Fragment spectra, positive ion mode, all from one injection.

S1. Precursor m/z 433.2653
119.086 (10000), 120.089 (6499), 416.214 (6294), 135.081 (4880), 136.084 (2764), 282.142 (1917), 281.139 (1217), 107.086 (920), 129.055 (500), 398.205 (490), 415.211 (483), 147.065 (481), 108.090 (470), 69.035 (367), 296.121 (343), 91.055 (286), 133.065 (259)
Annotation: By mass alone: 119.086 C9H11+, 107.086 C8H11+. Formula: undetermined. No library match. RT = 0.7 min

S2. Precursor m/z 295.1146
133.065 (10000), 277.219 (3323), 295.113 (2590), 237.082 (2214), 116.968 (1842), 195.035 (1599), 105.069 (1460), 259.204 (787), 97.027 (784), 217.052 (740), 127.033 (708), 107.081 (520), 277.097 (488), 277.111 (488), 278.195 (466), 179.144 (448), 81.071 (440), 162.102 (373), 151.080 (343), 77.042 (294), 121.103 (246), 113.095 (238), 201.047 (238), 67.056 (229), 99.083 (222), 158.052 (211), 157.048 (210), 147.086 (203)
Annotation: Tentative composition C15H19O6+. The call may need more than this one scan. Confidence 0.56. RT = 0.7 min.
Possible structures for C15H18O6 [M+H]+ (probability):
  COc1cc(O)c2c(c1)C1CC(O)C(O)CC1(C)OC2=O: 0.16
  other: 0.84
Peak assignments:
  81.071: C6H9+
  105.069: C8H9+
  133.065: C9H9O+
  179.144: C12H19O+

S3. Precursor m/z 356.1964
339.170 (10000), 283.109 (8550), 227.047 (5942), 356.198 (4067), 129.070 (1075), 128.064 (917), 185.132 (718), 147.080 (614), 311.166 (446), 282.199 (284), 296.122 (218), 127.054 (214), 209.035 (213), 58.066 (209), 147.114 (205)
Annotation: Mass differences fit NH3 to 339.170. Candidate ion formulas, none certain: C20H26N3O3+, score 0.86. Top candidate: [M+H]+ of C20H25N3O3. If C20H26N3O3+: assigned ions: 339.170 C20H23N2O3+, 283.109 C16H15N2O3+, 227.047 C12H7N2O3+, 185.132 C14H17+, 147.080 C10H11O+, 129.070 C10H9+. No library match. RT = 1.1 min

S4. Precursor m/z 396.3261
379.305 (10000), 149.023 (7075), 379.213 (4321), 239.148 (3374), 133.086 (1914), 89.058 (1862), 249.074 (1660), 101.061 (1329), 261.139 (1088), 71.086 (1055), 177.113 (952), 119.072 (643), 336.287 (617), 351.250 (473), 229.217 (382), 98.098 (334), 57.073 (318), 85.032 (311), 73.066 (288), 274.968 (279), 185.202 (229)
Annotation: By mass alone: 101.061 C5H9O2+, 71.086 C5H11+. Formula: undetermined. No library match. RT = 1.2 min

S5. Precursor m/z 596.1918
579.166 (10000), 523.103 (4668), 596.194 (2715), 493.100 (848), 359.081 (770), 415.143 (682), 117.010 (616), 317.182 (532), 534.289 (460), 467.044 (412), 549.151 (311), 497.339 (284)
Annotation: Mass differences fit NH3 to 579.166. Candidate ion formulas, none certain: C22H34N3O16+, score 0.32. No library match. RT = 1.5 min

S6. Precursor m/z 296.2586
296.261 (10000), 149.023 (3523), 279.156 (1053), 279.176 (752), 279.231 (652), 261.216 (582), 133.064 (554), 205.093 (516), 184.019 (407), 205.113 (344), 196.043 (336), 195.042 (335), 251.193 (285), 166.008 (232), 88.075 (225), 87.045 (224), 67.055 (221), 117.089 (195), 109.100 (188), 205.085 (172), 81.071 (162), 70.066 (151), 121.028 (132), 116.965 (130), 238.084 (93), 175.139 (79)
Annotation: Tentative composition C18H34NO2+. The call may need more than this one scan. RT = 1.5 min

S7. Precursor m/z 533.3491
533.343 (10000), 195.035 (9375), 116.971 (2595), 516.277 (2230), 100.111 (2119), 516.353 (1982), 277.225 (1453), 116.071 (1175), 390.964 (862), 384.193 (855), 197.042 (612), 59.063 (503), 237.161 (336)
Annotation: By mass alone: 116.071 C5H10NO2+, 100.111 C6H14N+. Formula: undetermined. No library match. RT = 1.6 min

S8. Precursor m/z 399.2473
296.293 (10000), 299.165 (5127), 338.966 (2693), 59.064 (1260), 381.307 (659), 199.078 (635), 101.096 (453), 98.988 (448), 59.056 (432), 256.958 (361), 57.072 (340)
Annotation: The ion is C18H40O7P+. This scan alone may not settle the call. RT = 1.6 min

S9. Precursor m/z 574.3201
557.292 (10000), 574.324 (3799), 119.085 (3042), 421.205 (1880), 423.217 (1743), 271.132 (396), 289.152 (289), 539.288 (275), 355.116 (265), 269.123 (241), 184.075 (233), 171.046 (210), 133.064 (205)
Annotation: By mass alone: 119.085 C9H11+. Formula: undetermined. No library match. RT = 1.8 min

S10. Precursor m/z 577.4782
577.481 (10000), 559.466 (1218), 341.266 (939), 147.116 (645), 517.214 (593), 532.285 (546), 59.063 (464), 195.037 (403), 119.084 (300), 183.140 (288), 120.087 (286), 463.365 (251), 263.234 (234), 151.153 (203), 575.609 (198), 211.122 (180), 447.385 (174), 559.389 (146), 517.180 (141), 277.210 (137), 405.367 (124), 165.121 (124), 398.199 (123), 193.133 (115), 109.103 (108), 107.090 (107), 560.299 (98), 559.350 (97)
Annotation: Tentative composition C36H65O5+. This scan alone may not settle the call. RT = 2.0 min

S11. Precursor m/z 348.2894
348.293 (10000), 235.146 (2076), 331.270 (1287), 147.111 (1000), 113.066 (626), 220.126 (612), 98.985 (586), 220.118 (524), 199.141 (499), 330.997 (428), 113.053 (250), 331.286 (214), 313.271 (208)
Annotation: Tentative composition C22H38NO2+. RT = 2.0 min

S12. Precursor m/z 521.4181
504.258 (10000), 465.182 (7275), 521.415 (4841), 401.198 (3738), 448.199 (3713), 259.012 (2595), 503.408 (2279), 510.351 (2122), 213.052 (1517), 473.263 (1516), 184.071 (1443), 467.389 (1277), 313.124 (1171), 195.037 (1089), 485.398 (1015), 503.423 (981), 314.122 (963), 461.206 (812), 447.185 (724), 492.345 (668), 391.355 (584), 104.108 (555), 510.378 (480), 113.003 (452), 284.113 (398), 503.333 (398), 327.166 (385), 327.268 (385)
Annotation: Tentative composition C32H57O5+. Much of the strong signal is not assigned to this ion. RT = 2.0 min

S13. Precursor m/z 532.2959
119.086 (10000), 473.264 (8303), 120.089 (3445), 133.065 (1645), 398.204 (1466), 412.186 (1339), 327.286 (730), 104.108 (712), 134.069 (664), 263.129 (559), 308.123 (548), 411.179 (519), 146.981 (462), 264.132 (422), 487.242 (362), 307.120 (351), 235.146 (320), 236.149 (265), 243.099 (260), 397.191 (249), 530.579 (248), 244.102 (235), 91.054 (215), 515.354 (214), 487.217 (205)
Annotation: By mass alone: 119.086 C9H11+, 104.108 C5H14NO+. Formula: undetermined. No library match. RT = 2.3 min

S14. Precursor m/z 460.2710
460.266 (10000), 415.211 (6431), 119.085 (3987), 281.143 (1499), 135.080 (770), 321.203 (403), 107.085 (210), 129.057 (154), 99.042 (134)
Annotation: Tentative composition C26H38NO6+. Confidence 0.59. RT = 2.4 min.
Peak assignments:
  119.085: C9H11+
  135.080: C9H11O+
  281.143: C18H19NO2+•
  415.211: C24H31O6+ loss of C2H7N
  460.266: precursor

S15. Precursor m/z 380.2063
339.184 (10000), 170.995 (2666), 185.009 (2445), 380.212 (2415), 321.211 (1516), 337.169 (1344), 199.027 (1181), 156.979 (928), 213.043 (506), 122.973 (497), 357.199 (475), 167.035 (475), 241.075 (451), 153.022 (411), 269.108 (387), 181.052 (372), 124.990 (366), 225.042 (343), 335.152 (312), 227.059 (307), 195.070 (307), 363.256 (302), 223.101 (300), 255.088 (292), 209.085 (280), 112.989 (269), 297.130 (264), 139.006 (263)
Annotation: Reads as iron adduct ion (FeC16H38NO5+). Confidence 0.63. RT = 2.6 min

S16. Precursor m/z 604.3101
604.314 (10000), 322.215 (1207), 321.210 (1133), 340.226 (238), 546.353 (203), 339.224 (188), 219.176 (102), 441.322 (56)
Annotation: Candidate ion formulas, none certain: C32H46NO10+, score 0.21. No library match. RT = 2.6 min

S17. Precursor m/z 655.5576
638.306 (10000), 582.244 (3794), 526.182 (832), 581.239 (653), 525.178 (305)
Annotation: Tentative composition C38H75N2O6+. Another ion of the same compound would help confirm this. Much of the strong signal is not assigned to this ion. RT = 2.8 min

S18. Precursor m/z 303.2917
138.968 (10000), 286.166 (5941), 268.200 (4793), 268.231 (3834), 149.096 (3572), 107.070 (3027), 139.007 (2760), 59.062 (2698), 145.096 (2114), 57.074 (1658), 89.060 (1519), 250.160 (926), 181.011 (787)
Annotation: By mass alone: 89.060 C4H9O2+. Commonly read as 89.060 (polyethylene glycol unit), though other structures fit. Formula: undetermined. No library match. RT = 2.9 min

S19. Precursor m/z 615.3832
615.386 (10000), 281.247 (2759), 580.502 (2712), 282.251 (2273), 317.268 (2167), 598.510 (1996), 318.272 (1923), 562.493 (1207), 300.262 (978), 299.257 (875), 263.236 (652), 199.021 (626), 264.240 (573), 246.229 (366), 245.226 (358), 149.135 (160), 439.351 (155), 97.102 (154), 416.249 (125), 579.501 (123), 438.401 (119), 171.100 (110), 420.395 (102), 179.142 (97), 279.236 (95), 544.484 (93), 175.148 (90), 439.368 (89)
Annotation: The ion is C34H56NaO8+. Another ion of the same compound would help confirm this. RT = 3.1 min

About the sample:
Source: Homo sapiens
Method: positive mode
Clinical group: no significant arthralgia, stayed on therapy
Treatment: before aromatase inhibitor therapy
Material: serum
Time: baseline
Dataset: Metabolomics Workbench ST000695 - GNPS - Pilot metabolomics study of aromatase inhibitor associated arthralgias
Tags: Metabolomics Workbench, ST000695, MS analysis
